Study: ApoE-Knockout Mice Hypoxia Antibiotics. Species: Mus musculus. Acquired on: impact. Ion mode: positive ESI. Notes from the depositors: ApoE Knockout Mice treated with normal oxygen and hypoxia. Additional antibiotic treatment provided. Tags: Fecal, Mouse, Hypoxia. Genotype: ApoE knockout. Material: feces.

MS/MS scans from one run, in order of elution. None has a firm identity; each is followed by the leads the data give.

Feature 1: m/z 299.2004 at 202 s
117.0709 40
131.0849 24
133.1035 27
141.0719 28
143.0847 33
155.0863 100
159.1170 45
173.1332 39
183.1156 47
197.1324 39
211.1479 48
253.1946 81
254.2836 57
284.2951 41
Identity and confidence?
The ion is C20H27O2+.

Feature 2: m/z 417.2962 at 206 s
97.1044 24
106.0495 40 C3H8NO3+
116.0329 49
135.1192 34
145.0613 100 C5H9N2O3+
147.1157 15
161.1332 20 C12H17+
187.1521 16
199.1480 17 C15H19+
219.2108 26 C16H27+
237.2210 55 C16H29O+
238.2219 19
266.1980 18 C12H28NO5+
266.2480 42 C17H32NO+
Which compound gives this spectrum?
Best ion formula, uncertain: C21H41N2O6+. A better scan would help confirm this. Estimated probability 0.78.

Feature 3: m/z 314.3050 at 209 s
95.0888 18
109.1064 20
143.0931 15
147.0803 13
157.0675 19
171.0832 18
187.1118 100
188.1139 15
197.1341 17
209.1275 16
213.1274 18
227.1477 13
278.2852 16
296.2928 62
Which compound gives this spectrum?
Best ion formula, uncertain: C19H40NO2+. Some main peaks are unassigned, so the spectrum may be mixed.

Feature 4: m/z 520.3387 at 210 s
104.1068 22 C5H14NO+
125.0000 6 C2H6O4P+
146.9820 23
184.0738 100 C5H15NO4P+
185.0760 7
313.2729 15 C19H37O3+
314.2783 4
459.2480 17
460.2513 7
520.3377 7 precursor
Annotation?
A weak lead: LPC 18:2, C26H50NO7P, [M+H]+. Estimated probability 0.54.

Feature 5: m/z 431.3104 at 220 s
106.0505 52 C3H8NO3+
116.0348 27 C4H6NO3+
135.1189 17
145.0617 100 C5H9N2O3+
149.1376 16
159.1199 16
161.1320 15 C12H17+
163.0745 17 C10H11O2+
163.1497 18
165.0923 25
166.0946 16
233.2251 17 C17H29+
251.2370 25 C17H31O+
280.2618 35 C18H34NO+
Identity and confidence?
C22H43N2O6+; most likely C22H42N2O6 as [M+H]+. No structure assigned. Class: Carboxylic acids and derivatives. A better scan would help confirm this. Estimated probability 0.89.
Structure candidates for C22H42N2O6 [M+H]+, most likely first: N-3-hydroxy-13-methyl-hexadecanoyl glycyl-serine, CC(C)CCCCCCCCCCCC(O)CC(=O)NCC(=O)NC(CO)C(=O)O, p=30%; CCCC(C)CCCCCCCCCC(O)CC(=O)NCC(=O)NC(CO)C(=O)O, p=5%; CCCCCCCCCCCCCCC(O)CC(=O)NCC(=O)NC(CO)C(=O)O (in silico), p=5%; none of these, p=60%

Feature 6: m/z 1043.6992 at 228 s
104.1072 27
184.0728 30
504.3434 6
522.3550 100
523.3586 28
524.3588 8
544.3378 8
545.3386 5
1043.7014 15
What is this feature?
The ion is C52H105N2O14P2+. Some main peaks are unassigned, so the spectrum may be mixed.

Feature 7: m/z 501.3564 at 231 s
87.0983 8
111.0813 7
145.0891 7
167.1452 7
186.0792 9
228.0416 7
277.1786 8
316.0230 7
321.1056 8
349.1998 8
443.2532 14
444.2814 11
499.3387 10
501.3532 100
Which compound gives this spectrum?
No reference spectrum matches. Formula: undetermined. By mass alone: 111.0813 C7H11O+.

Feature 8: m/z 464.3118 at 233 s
109.1032 11
121.1012 10 C9H13+
142.0251 11
155.0093 23
165.0925 14
184.0679 11
208.2063 10 C14H26N+
292.2985 100 C20H38N+
293.3041 21
310.3099 31 C20H40NO+
311.3109 16
327.2877 16 C20H39O3+
390.2815 14
446.3141 12
Identity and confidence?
C23H47NO6P+; most likely C23H46NO6P as [M+H]+. No structure assigned. Class: Glycerophospholipids. Estimated probability 0.91.

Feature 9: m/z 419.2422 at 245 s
107.0862 23 C8H11+
151.0762 15 C9H11O2+
154.0639 16
161.0607 12 C10H9O2+
169.0873 13
177.0560 12
181.0838 11
195.1025 20 C11H15O3+
197.0809 100 C10H13O4+
199.0760 11 C13H11O2+
205.0874 16
219.1013 21 C13H15O3+
231.1008 26 C14H15O3+
235.0992 20
Annotation?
Best ion formula, uncertain: C24H35O6+. Estimated probability 0.67.

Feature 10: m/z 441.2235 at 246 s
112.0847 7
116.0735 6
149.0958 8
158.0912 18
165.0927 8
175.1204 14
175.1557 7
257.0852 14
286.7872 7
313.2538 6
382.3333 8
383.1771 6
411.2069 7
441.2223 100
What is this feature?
Best ion formula, uncertain: C24H34NaO6+. A better scan would help confirm this.

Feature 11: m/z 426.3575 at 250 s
85.0281 28 C4H5O2+
86.0285 6
95.0859 9 C7H11+
107.0902 8
135.1163 8 C10H15+
137.1330 6 C10H17+
144.1009 8 C7H14NO2+
145.1083 7
149.0965 100 C10H13O+
149.1319 6 C11H17+
265.2366 7
283.1853 7
371.2939 7
426.3570 41 precursor
Which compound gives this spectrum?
Best ion formula, uncertain: C25H48NO4+. Estimated probability 0.80.

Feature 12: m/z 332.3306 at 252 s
91.0546 90 C7H7+
92.0589 7
240.2685 100 C16H34N+ (C7H8 lost)
241.2708 21
332.3317 64 precursor
Which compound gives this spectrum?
The ion is C23H42N+. A better scan would help confirm this. Estimated probability 0.97.

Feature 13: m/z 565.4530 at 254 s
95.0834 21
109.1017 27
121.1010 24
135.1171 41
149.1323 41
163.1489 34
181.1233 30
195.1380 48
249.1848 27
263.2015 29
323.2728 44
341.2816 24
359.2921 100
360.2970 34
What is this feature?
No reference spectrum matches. Formula: undetermined. By mass alone: 163.1489 C12H19+, 149.1323 C11H17+, 135.1171 C10H15+, 121.1010 C9H13+, 109.1017 C8H13+.

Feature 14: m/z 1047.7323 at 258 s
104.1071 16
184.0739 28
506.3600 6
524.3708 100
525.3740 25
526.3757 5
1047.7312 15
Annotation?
The ion is C52H109N2O14P2+. Some main peaks are unassigned, so the spectrum may be mixed.

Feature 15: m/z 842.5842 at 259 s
104.1068 37 C5H14NO+
105.1084 7
146.9782 6
184.0776 7
487.2800 68 C25H44O7P+
488.2791 20 C24H43NO7P+
489.2838 8
546.2666 5
546.3514 100
547.3533 23
What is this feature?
Best ion formula, uncertain: C46H85NO10P+. A better scan would help confirm this. Estimated probability 0.70.
